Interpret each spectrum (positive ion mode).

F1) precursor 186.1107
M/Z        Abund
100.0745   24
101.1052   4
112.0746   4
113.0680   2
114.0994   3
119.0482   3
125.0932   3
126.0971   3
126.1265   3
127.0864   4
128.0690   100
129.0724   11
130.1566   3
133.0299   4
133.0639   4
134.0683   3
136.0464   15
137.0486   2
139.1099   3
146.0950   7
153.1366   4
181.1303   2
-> Best ion formula, uncertain: C9H16NO3+. RT 218 s. Energy setting: 12.
Chance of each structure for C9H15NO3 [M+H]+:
  0.13 CC(=O)CC(C)NC1CCOC1=O (in silico)
  0.04 CC(=O)CCN1CCCC1C(=O)O (in silico)
  0.83 something else
Peak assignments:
  m/z 128.0690 C6H10NO2+ (C3H6O lost)
  m/z 100.0745 C5H10NO+ (C4H6O2 lost)

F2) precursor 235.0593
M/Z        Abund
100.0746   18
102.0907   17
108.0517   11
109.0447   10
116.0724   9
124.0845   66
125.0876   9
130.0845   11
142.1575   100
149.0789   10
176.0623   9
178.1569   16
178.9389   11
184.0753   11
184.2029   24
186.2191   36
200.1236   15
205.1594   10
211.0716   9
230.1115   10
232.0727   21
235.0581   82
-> Fragments with one fitting formula: 102.0907 C5H12NO+. RT 220 s. Energy setting: 16.

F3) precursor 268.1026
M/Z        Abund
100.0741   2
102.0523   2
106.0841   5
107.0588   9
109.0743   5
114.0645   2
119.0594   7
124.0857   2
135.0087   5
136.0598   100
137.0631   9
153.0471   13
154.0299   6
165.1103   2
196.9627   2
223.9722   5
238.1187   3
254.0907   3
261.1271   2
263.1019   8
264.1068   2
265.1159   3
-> Best ion formula, uncertain: C10H14N5O4+. RT 222 s. Energy setting: 19.
Chance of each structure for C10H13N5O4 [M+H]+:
  0.25 Adenosine, Nc1ncnc2c1ncn2C1OC(CO)C(O)C1O
  0.75 something else
Peak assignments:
  m/z 119.0594 C7H7N2+
  m/z 109.0743 C6H9N2+
  m/z 107.0588 C6H7N2+

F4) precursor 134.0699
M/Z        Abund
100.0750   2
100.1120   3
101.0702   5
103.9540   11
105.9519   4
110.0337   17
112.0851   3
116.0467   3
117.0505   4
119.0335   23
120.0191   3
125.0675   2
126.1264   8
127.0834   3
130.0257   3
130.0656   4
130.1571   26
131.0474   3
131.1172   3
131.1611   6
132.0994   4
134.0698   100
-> Not annotated. RT 236 s. Energy setting: 8.

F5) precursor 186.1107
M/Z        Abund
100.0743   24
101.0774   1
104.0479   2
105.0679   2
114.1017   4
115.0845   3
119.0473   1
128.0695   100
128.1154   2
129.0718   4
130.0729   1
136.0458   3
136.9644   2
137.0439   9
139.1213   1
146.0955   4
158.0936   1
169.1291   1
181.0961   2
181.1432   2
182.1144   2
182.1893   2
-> Best ion formula, uncertain: C9H16NO3+. RT 238 s. Energy setting: 12.
Chance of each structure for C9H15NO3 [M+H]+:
  0.13 CC(=O)CC(C)NC1CCOC1=O (in silico)
  0.04 CC(=O)CCN1CCCC1C(=O)O (in silico)
  0.83 something else
Peak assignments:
  m/z 128.0695 C6H10NO2+ (C3H6O lost)
  m/z 100.0743 C5H10NO+ (C4H6O2 lost)

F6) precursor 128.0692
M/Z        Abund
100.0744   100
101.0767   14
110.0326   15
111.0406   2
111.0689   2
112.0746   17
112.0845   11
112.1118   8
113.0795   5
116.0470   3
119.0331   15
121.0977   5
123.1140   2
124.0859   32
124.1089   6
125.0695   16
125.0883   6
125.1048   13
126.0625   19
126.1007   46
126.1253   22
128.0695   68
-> Best ion formula, uncertain: C6H10NO2+. This spectrum alone may not be enough to confirm it. Some main peaks are unassigned, so the spectrum may be mixed. RT 239 s. Energy setting: 8.

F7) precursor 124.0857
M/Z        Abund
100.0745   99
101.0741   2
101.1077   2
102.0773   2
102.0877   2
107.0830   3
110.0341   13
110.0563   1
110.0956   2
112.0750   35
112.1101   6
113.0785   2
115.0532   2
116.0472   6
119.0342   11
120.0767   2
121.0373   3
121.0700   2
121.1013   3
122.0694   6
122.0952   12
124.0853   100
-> Fragments with one fitting formula: 122.0694 C6H8N3+. RT 242 s. Energy setting: 7.

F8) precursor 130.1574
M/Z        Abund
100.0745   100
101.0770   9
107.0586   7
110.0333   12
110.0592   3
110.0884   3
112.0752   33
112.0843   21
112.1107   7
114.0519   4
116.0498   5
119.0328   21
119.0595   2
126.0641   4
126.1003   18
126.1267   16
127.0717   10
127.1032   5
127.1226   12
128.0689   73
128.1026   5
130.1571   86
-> No confident match or formula. RT 242 s. Energy setting: 8.

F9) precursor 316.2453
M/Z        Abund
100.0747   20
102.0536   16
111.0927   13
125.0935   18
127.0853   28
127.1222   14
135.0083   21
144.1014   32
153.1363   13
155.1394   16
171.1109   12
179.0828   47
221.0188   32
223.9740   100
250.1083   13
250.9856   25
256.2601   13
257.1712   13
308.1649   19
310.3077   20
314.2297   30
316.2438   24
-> Best ion formula, uncertain: C17H34NO4+. Some main peaks are unassigned, so the spectrum may be mixed. RT 246 s. Energy setting: 23.

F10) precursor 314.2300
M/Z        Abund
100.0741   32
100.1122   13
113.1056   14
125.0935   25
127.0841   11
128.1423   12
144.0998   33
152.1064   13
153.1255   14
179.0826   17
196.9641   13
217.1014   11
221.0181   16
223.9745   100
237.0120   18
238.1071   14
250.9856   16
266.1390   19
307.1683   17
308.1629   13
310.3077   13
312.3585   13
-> Best ion formula, uncertain: C17H32NO4+. Some main peaks are unassigned, so the spectrum may be mixed. RT 247 s. Energy setting: 23.

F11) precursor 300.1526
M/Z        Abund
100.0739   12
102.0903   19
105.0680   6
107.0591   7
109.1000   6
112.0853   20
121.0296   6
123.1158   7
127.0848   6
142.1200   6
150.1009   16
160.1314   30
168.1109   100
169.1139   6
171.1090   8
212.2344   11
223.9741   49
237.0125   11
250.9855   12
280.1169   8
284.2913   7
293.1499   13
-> Mass differences fit C5H8O4 to 168.1109. Fragments with one fitting formula: 168.1109 C8H14N3O+, 150.1009 C8H12N3+, 112.0853 C5H10N3+, 109.1000 C8H13+, 107.0591 C6H7N2+. RT 249 s. Energy setting: 22.

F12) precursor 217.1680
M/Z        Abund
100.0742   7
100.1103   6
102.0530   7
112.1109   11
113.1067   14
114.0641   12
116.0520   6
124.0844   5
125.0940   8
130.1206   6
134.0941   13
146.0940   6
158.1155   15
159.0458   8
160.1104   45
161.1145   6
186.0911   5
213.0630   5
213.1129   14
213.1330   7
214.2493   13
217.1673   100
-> Fragments with one fitting formula: 160.1104 C11H14N+, 113.1067 C6H13N2+, 112.1109 C7H14N+. RT 249 s. Energy setting: 15.

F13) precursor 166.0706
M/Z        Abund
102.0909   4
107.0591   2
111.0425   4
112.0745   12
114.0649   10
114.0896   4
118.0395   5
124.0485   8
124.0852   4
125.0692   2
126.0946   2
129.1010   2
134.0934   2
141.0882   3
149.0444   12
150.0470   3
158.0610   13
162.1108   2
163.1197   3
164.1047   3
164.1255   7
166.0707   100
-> Best ion formula, uncertain: C6H8N5O+. A better scan would help confirm this. RT 256 s. Energy setting: 11.

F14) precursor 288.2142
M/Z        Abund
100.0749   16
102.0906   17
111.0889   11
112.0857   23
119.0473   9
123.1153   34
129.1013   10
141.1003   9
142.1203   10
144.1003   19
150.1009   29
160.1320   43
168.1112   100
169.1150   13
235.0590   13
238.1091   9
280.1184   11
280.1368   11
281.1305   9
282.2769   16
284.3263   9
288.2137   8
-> Best ion formula, uncertain: C15H30NO4+. A better scan would help confirm this. Some main peaks are unassigned, so the spectrum may be mixed. RT 257 s. Energy setting: 21.

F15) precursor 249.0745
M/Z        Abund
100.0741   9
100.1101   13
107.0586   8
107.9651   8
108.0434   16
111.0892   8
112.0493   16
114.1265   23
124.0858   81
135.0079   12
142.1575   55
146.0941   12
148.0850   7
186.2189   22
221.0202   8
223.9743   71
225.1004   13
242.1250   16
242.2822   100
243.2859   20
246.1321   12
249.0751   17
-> Fragments with one fitting formula: 124.0858 C6H10N3+, 112.0493 C4H6N3O+, 107.0586 C6H7N2+. RT 260 s. Energy setting: 17.

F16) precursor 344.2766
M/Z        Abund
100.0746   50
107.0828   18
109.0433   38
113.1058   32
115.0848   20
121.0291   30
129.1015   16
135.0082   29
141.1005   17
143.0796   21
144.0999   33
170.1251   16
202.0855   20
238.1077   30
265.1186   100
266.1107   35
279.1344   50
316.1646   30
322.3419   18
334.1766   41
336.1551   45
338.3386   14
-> Best ion formula, uncertain: C19H38NO4+. Some main peaks are unassigned, so the spectrum may be mixed. RT 261 s. Energy setting: 25.

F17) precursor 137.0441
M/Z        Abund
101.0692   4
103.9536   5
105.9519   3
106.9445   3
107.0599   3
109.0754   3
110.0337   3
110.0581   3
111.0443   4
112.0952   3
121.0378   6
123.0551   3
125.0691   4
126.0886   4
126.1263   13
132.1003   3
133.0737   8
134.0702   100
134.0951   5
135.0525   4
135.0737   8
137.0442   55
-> Best ion formula, uncertain: C5H5N4O+. This spectrum alone may not be enough to confirm it. Some main peaks are unassigned, so the spectrum may be mixed. RT 266 s. Energy setting: 8.5.

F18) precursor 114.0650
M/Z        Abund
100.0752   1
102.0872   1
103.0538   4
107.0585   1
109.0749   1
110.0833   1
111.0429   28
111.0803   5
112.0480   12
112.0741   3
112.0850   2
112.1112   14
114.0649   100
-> Not annotated. RT 268 s. Energy setting: 7.

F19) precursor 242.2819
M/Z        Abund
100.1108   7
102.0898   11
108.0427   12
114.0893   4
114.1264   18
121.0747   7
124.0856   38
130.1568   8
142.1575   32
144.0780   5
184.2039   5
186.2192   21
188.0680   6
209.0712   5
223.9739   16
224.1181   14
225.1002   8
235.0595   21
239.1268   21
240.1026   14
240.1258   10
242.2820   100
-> Best ion formula, uncertain: C16H36N+. A better scan would help confirm this. RT 269 s. Energy setting: 17.

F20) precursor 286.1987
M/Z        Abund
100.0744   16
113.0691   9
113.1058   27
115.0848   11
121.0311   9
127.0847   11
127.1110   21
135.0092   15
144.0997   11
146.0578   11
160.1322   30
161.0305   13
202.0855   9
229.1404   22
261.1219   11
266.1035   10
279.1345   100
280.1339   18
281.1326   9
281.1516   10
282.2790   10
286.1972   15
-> Fragments with one fitting formula: 160.1322 C8H18NO2+, 127.1110 C8H15O+, 113.1058 C6H13N2+. RT 272 s. Energy setting: 20.

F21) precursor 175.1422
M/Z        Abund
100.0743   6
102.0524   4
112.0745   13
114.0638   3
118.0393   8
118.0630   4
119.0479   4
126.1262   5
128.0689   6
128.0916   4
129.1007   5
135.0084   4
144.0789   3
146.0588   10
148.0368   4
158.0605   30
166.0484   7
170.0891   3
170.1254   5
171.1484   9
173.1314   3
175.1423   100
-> Mass differences fit C2H6O to 129.1007. Fragments with one fitting formula: 126.1262 C8H16N+. RT 272 s. Energy setting: 12.

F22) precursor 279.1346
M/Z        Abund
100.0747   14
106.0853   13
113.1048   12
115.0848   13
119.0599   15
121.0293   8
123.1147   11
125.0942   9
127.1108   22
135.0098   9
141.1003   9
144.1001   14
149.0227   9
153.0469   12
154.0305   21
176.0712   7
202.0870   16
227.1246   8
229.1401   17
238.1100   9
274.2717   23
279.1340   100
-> Fragments with one fitting formula: 115.0848 C5H11N2O+, 106.0853 C4H12NO2+. RT 273 s. Energy setting: 20.

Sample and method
Source: Homo sapiens
Acquired on: Agilent 6550 QTOF
Material: follicular fluid
Method: HILIC positive mode
Clinical group: unexplained infertility
Run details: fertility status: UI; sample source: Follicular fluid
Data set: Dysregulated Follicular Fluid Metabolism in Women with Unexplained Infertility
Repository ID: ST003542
